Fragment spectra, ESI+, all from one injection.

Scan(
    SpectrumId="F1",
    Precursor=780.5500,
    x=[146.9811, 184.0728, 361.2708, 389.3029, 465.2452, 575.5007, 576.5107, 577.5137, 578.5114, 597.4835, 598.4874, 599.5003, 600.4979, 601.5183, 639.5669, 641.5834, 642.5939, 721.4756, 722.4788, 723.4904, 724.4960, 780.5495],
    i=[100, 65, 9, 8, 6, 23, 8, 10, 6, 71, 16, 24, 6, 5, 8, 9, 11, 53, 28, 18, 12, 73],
    annotation=["C2H5NaO4P+", "", "", "", "", "", "", "", "", "", "", "", "", "", "C41H76NaO3+", "C41H78NaO3+", "", "C39H71NaO8P+", "", "C39H73NaO8P+", "", ""]
)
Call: A weak lead: PC 34:2, C42H80NO8P, [M+Na]+. (p = 0.58). tR 976 s.

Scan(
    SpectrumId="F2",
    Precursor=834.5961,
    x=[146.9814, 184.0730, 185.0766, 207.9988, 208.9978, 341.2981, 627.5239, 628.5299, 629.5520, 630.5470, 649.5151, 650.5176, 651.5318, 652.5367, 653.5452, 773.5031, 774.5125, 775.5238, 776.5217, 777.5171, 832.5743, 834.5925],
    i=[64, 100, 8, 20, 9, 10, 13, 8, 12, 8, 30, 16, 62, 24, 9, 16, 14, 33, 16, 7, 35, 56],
    annotation=["", "", "", "C5H7NO6P+", "C9H6O4P+", "", "", "C40H70NO4+", "C41H73O4+", "", "", "", "", "", "", "", "", "C45H76O8P+", "C44H75NO8P+", "", "", "C48H85NO8P+ (precursor)"]
)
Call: Likely the lipid PC 40:6 (C48H84NO8P, [M+H]+). This scan alone may not settle the call. (p = 0.74). tR 978 s.

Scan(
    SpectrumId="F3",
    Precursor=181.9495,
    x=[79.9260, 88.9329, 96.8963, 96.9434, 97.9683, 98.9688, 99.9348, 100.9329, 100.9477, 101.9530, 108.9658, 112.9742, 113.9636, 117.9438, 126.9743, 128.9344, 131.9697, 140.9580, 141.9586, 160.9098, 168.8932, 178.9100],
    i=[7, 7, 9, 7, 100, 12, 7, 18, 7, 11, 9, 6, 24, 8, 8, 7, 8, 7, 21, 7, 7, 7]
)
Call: Reads as inorganic or metal-containing ion. This scan alone may not settle the call. (p = 0.78). tR 1015 s.

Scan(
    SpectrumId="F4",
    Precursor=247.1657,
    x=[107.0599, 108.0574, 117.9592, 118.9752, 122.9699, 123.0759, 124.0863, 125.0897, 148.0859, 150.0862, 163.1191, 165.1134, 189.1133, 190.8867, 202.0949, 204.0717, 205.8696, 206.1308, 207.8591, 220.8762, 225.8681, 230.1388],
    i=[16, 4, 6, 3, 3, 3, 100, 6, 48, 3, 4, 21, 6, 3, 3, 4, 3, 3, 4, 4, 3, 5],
    annotation=["C6H7N2+", "", "", "", "", "", "C6H10N3+", "", "C8H10N3+", "", "", "C8H13N4+", "C10H13N4+", "", "", "", "", "", "", "", "", "C12H16N5+"]
)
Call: Ion formula probably C12H19N6+. (p = 0.74). tR 980 s.

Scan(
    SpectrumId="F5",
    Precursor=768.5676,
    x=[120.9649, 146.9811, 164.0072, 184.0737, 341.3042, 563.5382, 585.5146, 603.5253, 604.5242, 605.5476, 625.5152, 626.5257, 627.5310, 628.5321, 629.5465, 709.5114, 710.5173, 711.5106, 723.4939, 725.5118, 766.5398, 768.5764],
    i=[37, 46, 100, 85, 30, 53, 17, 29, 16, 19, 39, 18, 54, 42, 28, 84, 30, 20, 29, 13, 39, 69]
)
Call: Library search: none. No formula scored well. tR 977 s.

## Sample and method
Species: Mus musculus
Mass spectrometer: maXis
Preparation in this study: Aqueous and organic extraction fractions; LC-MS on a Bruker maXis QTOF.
Run details: extract: aqueous
Dataset: Mouse dataset
